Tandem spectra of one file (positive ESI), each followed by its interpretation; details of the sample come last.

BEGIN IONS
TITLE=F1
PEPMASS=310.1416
91.055 2
107.049 3
119.049 20 C8H7O+
131.049 12 C9H7O+
147.044 100 C9H7O2+
148.047 11
189.055 3
225.091 18 C15H13O2+ loss of C2H8NNaO
226.094 3
310.141 3 C17H21NNaO3+ precursor
END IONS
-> Best ion formula, uncertain: C17H21NNaO3+. This scan alone may not settle the call. (p = 0.70). Retention time: 357 s.

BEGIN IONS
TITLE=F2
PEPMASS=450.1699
107.049 9 C7H7O+
131.049 6 C9H7O+
137.060 51 C8H9O2+
138.064 4
163.036 8
195.082 7
196.076 7 C13H10NO+
208.075 17 C14H10NO+
223.076 9 C15H11O2+
228.078 7 C14H12O3+•
229.085 7 C14H13O3+
253.086 27 C16H13O3+
254.093 7 C16H14O3+•
255.102 12 C16H15O3+
298.124 6 C21H16NO+
300.098 5
314.117 22 C21H16NO2+
315.122 6
324.103 8 C22H14NO2+
326.115 8
328.132 7 C22H18NO2+
329.107 5
330.111 8 C21H16NO3+
338.118 5 C23H16NO2+
344.127 15 C22H18NO3+
345.133 5
356.127 13 C23H18NO3+ loss of C6H6O
450.169 100 C29H24NO4+ precursor
END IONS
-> Best ion formula, uncertain: C29H24NO4+. (p = 0.54). Retention time: 359 s.

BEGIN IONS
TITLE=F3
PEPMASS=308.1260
91.054 3
107.049 3
119.048 19 C8H7O+
131.050 9 C9H7O+
147.044 100 C9H7O2+ (piece *C=Cc1ccc2c(c1)OCO2)
148.048 10
189.055 3
197.093 3
225.092 14 C15H13O2+ loss of C2H6NNaO
226.095 4
308.125 6 C17H19NNaO3+ precursor
END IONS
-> [M+Na]+ of C17H19NO3, probably Piperine, O=C(C=CC=Cc1ccc2c(c1)OCO2)N1CCCCC1. Likely class: Benzodioxoles. This ion alone may not settle the call. (p = 0.87). Retention time: 362 s.

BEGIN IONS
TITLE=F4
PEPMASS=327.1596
98.060 5
103.054 4 C8H7+
128.062 3
131.048 5
133.063 2
135.044 100 C8H7O2+
136.047 5
137.061 10 C8H9O2+
143.085 11 C11H11+
145.064 4 C10H9O+
148.054 3
149.059 5 C9H9O2+
151.076 4
161.059 2
163.078 4
171.079 4
173.057 2
175.074 3
177.094 2
188.083 9
203.106 2
208.172 6
283.096 3
END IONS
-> Ion C20H23O4+, likely [M+H]+ of C20H22O4; structure open. (p = 0.75). Retention time: 416 s.

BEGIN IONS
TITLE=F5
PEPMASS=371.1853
103.053 4 C8H7+
105.070 15 C8H9+
107.048 3
117.068 3
118.040 25 C8H6O+•
120.061 4
121.066 4
124.051 12 C7H8O2+•
131.047 4
133.063 33
134.071 6
135.046 6
135.079 11
137.055 3
145.028 5 C9H5O2+
146.071 6
150.066 23
151.074 11
161.059 6 C10H9O2+
162.070 3
163.075 9 C10H11O2+
165.091 36 C10H13O2+
166.097 4
177.051 4
177.091 5 C11H13O2+
178.099 19 C11H14O2+•
193.086 100 C11H13O3+
194.088 5
END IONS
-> Best ion formula, uncertain: C22H27O5+. This ion alone may not settle the call. (p = 0.87). Retention time: 417 s.

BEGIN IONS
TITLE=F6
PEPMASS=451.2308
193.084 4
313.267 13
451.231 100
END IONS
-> The ion is C22H36NaO8+. This ion alone may not settle the call. Retention time: 420 s.

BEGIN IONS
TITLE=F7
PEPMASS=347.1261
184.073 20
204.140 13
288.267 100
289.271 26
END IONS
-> Best ion formula, uncertain: C20H20NaO4+. Retention time: 421 s.

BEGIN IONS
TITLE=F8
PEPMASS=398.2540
131.049 12 C9H7O+
137.059 100 C8H9O2+
138.064 11
145.066 5
159.081 2
163.075 38 C10H11O2+
164.079 5
177.091 10 C11H13O2+
261.185 9 C17H25O2+
END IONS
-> Tentatively Diacetoxy-6-gingerdiol, CCCCCC(CC(CCc1ccc(O)c(OC)c1)OC(C)=O)OC(C)=O or a related isomer (C21H32O6, [M+NH4]+). Likely class: Fatty Acyls. (p = 0.65). Retention time: 426 s.
Possible structures for C21H32O6 [M+NH4]+ (probability): Diacetoxy-6-gingerdiol, CCCCCC(CC(CCc1ccc(O)c(OC)c1)OC(C)=O)OC(C)=O (0.65); none of these (0.35)

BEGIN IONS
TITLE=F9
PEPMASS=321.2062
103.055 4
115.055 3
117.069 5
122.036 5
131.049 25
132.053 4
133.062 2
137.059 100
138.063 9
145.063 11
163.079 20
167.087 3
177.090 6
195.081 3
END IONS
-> Candidate ion formulas, none certain: C19H29O4+ 0.77. If right, neutral C19H28O4, [M+H]+. Under C19H29O4+: main product ions: 137.059 C8H9O2+, 131.049 C9H7O+, 117.069 C9H9+. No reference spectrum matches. Retention time: 426 s.

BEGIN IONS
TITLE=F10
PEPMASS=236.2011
69.070 2 C5H9+
81.034 17 C5H5O+
81.071 5
84.082 4
86.097 7 C5H12N+
95.049 9 C6H7O+
109.067 2
109.101 4 C8H13+
112.076 21 C6H10NO+
122.097 2 C8H12N+
124.113 4
133.099 4
134.097 3 C9H12N+
137.084 2 C8H11NO+•
138.091 19 C8H12NO+ loss of C7H14
138.126 3
150.090 4
151.112 17 C10H15O+ loss of C5H11N
152.104 6
164.106 4 C10H14NO+ loss of C5H12
166.124 4
178.123 3 C11H16NO+ loss of C4H10
208.204 11
236.201 100 C15H26NO+ precursor
END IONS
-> Likely the lipid FA 10:2 amide of piperidine (C15H25NO, [M+H]+). (p = 0.76). Retention time: 426 s.

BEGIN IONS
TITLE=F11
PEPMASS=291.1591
71.085 5 C5H11+
89.039 4 C7H5+
99.079 8
107.085 4
117.032 12
129.070 4
137.060 10 C8H9O2+
141.090 20 C8H13O2+
143.048 25
145.029 53 C9H5O2+
145.063 4
146.029 4
149.061 14
157.065 5 C11H9O+
159.043 5 C10H7O2+
163.041 4
175.078 11
177.054 100 C10H9O3+
178.058 9
185.060 3
203.070 17 C12H11O3+ loss of C5H12O
204.075 6
241.124 13
273.146 8
291.159 15 C17H23O4+ precursor
END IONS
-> [M+H]+ of C17H22O4; best candidate, uncertain: [6]-Dehydrogingerdione, CCCCCC(=O)CC(=O)C=Cc1ccc(O)c(OC)c1. This scan alone may not settle the call. (p = 0.59). Retention time: 430 s.
Possible structures for C17H22O4 [M+H]+ (probability): [6]-Dehydrogingerdione, CCCCCC(=O)CC(=O)C=Cc1ccc(O)c(OC)c1 (0.59); none of these (0.41)

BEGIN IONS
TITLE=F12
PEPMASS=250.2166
81.034 14 C5H5O+
98.061 21
110.096 9 C7H12N+
124.075 15 C7H10NO+
150.092 7 C9H12NO+
152.108 4
165.116 5
179.144 7 C12H19O+ loss of C4H9N
222.218 5
250.217 100 C16H28NO+ precursor
END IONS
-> The ion is C16H28NO+. (p = 1.00). Retention time: 448 s.

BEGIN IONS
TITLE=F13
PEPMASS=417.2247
146.073 4
151.075 100 C9H11O2+
152.078 19
155.006 4
177.092 40 C11H13O2+
178.094 6
179.096 3
191.107 13 C12H15O2+
192.115 3
275.201 13 C18H27O2+
276.204 5
297.180 10
357.204 29 C20H30NaO4+ loss of C2H4O2
358.208 7
415.301 7
417.224 80 C22H34NaO6+ precursor
END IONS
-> [M+Na]+ of C22H34O6; probably CCCCCC(CC(CCc1ccc(OC)c(OC)c1)OC(C)=O)OC(C)=O or a near isomer. (p = 0.73). Retention time: 450 s.
Possible structures for C22H34O6 [M+Na]+ (probability): CCCCCC(CC(CCc1ccc(OC)c(OC)c1)OC(C)=O)OC(C)=O (0.73); none of these (0.27)

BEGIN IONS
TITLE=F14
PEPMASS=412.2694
136.054 2
146.072 2
151.075 100 C9H11O2+
152.079 8
177.091 51 C11H13O2+
178.096 5
191.108 14
205.123 3
275.199 16 C18H27O2+
276.204 3
END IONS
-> [M+NH4]+ of C22H34O6; probably CCCCCC(CC(CCc1ccc(OC)c(OC)c1)OC(C)=O)OC(C)=O or a near isomer. (p = 0.76). Retention time: 450 s.
Possible structures for C22H34O6 [M+NH4]+ (probability): CCCCCC(CC(CCc1ccc(OC)c(OC)c1)OC(C)=O)OC(C)=O (0.76); none of these (0.24)

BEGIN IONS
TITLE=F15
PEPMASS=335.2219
121.065 2
136.054 5
146.074 11
147.077 2
151.075 100 C9H11O2+
152.079 9
177.090 47 C11H13O2+
178.095 5
191.107 10 C12H15O2+
205.119 3
275.197 2
END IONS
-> Best ion formula, uncertain: C20H31O4+. This ion alone may not settle the call. (p = 0.67). Retention time: 450 s.

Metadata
Source given for the study: food metagenome
Mass spectrometer: maXis
Run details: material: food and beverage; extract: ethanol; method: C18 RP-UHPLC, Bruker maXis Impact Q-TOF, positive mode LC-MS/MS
Project: Global Foodomics dataset 3500
